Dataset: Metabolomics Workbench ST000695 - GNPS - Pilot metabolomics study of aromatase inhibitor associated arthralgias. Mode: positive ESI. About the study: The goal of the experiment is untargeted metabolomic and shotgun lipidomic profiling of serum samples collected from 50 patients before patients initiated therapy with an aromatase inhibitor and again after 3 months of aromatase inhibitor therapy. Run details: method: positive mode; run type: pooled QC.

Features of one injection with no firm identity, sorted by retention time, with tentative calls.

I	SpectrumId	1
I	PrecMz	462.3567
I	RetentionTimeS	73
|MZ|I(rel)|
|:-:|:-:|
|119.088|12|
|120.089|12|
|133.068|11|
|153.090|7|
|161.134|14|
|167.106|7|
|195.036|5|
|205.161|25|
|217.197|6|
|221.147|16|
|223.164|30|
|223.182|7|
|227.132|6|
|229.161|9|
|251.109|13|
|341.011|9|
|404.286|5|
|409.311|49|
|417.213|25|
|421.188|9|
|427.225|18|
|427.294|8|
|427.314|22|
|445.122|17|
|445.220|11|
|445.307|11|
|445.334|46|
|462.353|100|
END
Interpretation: Mass differences fit NH3 to 445.334.

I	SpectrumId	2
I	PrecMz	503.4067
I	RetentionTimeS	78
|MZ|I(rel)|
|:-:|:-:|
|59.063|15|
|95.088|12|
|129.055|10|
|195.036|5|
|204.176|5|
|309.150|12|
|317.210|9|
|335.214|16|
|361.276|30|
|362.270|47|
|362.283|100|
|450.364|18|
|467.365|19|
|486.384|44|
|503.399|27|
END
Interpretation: Ranked ion formulas (unconfirmed): C28H56KN4O+ (score 0.17, explains 66%). Mass differences fit NH3 to 486.384.

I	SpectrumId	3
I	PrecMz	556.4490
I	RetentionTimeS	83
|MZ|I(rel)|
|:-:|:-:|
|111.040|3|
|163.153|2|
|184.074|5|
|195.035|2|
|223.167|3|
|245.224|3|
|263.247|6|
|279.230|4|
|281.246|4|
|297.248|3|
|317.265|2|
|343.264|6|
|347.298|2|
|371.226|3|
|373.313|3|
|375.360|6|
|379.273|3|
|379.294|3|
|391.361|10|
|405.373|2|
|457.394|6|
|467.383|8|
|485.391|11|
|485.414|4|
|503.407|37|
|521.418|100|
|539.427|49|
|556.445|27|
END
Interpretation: Mass differences fit NH3 to 539.427, H2O + NH3 to 521.418.
